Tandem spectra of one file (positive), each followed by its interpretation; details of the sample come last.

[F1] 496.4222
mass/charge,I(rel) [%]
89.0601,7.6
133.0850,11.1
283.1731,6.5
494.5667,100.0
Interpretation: Tentative composition C26H58NO7+. Some main peaks are unassigned, so the spectrum may be mixed. tR 512 s.

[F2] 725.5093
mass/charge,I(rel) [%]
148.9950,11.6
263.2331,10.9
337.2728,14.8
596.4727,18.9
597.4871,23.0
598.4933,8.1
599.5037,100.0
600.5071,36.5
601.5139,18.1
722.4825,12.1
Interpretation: C41H74O8P+; most likely C41H73O8P as [M+H]+. No structure assigned. tR 517 s.
Candidates for C41H73O8P [M+H]+, with the chance of each: 30% CCCCCC=CCC=CCCCCCCCC(=O)OCC(COP(=O)(O)OCC)OC(=O)CCCCCCCC=CCC=CCCCCC; 9% CCC=CCC=CCC=CCCCCCCCCCC(=O)OC(COC(=O)CCCCCCCC=CCCCCCC)COP(=O)(O)OCC; 61% not listed

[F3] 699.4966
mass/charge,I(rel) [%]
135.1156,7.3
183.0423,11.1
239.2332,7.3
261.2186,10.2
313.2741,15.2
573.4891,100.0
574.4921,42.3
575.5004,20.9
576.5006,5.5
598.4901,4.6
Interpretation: Tentatively CCC=CCC=CCC=CCCCCCCCC(=O)OC(COC(=O)CCCCCCCCCCCCCCC)COP(=O)(O)OCC or a related isomer (C39H71O8P, [M+H]+). Class: Glycerophospholipids. tR 525 s.
Candidates for C39H71O8P [M+H]+, with the chance of each: 67% CCC=CCC=CCC=CCCCCCCCC(=O)OC(COC(=O)CCCCCCCCCCCCCCC)COP(=O)(O)OCC; 4% CCC=CCC=CCC=CCCCCCCCC(=O)OCC(COP(=O)(O)OCC)OC(=O)CCCCCCCCCCCCCCC (in silico); 29% not listed

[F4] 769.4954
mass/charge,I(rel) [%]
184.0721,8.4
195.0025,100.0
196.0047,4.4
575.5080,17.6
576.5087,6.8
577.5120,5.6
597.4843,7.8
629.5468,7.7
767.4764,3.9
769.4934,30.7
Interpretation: C40H75NaO10P+; most likely C40H75O10P as [M+Na]+. No structure assigned. Class: Glycerophospholipids. tR 536 s.

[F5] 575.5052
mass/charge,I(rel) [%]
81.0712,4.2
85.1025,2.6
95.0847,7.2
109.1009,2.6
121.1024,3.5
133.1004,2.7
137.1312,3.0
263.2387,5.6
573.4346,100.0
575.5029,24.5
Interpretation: Composition C37H67O4+; not identified further. A better scan would help confirm this. Some main peaks are unassigned, so the spectrum may be mixed. tR 540 s.

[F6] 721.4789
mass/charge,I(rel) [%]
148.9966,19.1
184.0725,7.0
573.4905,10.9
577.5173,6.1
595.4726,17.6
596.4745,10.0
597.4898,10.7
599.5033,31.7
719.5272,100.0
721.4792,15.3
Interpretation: Composition C39H71NaO8P+; not identified further. Another ion of the same compound would help confirm this. tR 545 s.

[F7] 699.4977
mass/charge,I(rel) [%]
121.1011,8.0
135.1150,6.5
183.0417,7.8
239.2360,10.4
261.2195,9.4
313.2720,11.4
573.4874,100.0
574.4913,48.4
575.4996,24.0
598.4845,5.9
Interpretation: Tentatively CCC=CCC=CCC=CCCCCCCCC(=O)OC(COC(=O)CCCCCCCCCCCCCCC)COP(=O)(O)OCC or a related isomer (C39H71O8P, [M+H]+). Class: Glycerophospholipids. tR 547 s.
Candidates for C39H71O8P [M+H]+, with the chance of each: 67% CCC=CCC=CCC=CCCCCCCCC(=O)OC(COC(=O)CCCCCCCCCCCCCCC)COP(=O)(O)OCC; 4% CCC=CCC=CCC=CCCCCCCCC(=O)OCC(COP(=O)(O)OCC)OC(=O)CCCCCCCCCCCCCCC (in silico); 29% not listed

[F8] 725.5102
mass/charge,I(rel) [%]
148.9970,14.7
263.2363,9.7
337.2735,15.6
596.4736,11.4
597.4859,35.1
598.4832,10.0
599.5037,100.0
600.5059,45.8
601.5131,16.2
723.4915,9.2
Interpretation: C41H74O8P+; most likely C41H73O8P as [M+H]+. No structure assigned. tR 564 s.
Candidates for C41H73O8P [M+H]+, with the chance of each: 30% CCCCCC=CCC=CCCCCCCCC(=O)OCC(COP(=O)(O)OCC)OC(=O)CCCCCCCC=CCC=CCCCCC; 9% CCC=CCC=CCC=CCCCCCCCCCC(=O)OC(COC(=O)CCCCCCCC=CCCCCCC)COP(=O)(O)OCC; 61% not listed

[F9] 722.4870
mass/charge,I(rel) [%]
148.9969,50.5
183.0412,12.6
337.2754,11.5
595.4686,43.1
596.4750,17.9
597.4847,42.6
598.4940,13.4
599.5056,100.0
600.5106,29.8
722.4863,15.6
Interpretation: No formula scored well. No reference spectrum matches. tR 567 s.

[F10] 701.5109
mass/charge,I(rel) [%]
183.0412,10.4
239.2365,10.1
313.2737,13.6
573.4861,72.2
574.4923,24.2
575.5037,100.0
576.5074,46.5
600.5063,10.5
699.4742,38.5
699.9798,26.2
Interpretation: Tentatively 1-palmitoyl-2-linoleoyl-glycero-3-phosphoethanol, CCCCCC=CCC=CCCCCCCCC(=O)OC(COC(=O)CCCCCCCCCCCCCCC)COP(=O)(O)OCC or a related isomer (C39H73O8P, [M+H]+). Class: Glycerophospholipids. tR 574 s.
Candidates for C39H73O8P [M+H]+, with the chance of each: 53% 1-palmitoyl-2-linoleoyl-glycero-3-phosphoethanol, CCCCCC=CCC=CCCCCCCCC(=O)OC(COC(=O)CCCCCCCCCCCCCCC)COP(=O)(O)OCC; 13% CCCCCC=CCC=CCCCCCCCC(=O)OCC(COP(=O)(O)OCC)OC(=O)CCCCCCCCCCCCCCC; 3% CCCCCC=CCC=CCCCCCCCC(=O)OC(COC(=O)C(C)CCCCCCCCCCCCC)COP(=O)(O)OCC; 31% not listed

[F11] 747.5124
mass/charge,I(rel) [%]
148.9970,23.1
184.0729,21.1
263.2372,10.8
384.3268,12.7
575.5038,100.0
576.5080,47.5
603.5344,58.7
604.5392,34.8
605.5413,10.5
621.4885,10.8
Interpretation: No formula scored well. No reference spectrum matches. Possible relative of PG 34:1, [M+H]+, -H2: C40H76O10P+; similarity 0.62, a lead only. tR 577 s.

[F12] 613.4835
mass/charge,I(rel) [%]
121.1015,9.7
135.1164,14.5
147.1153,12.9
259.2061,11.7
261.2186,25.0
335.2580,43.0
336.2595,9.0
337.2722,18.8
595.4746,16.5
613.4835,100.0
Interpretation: Losses from the precursor: H2O to 595.4746. C39H65O5+; most likely C39H64O5 as [M+H]+. No structure assigned. Class: Glycerolipids. tR 577 s.

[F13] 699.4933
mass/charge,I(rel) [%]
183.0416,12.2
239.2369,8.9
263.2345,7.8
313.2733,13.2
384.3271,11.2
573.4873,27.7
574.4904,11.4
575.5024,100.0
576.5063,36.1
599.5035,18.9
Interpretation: Tentative composition C39H72O8P+. Another ion of the same compound would help confirm this. tR 578 s.

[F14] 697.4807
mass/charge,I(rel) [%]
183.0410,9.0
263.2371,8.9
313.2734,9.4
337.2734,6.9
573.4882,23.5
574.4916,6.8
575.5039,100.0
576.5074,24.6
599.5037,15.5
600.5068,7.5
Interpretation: Losses from the precursor: H3PO4 to 599.5037. C39H70O8P+; most likely C39H69O8P as [M+H]+. No structure assigned. A better scan would help confirm this. tR 582 s.

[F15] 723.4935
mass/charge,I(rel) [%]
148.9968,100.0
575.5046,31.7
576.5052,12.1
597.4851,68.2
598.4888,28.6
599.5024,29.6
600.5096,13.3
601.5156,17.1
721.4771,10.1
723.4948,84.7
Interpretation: Tentative composition C41H72O8P+. A better scan would help confirm this. tR 591 s.

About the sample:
Source given for the study: food metagenome
Mass spectrometer: maXis
Sample metadata: material: Carrots_cooked_NS_as_to_form_fat_added_in_cooking; food category: food_source_plant; method: C18 reverse phase UHPLC, ESI positive, Bruker maXis impact HD; extract: ethanol-water (19:1); setting: solid material, frozen
Data set: GFOP - Food - Beverage - Data set 1
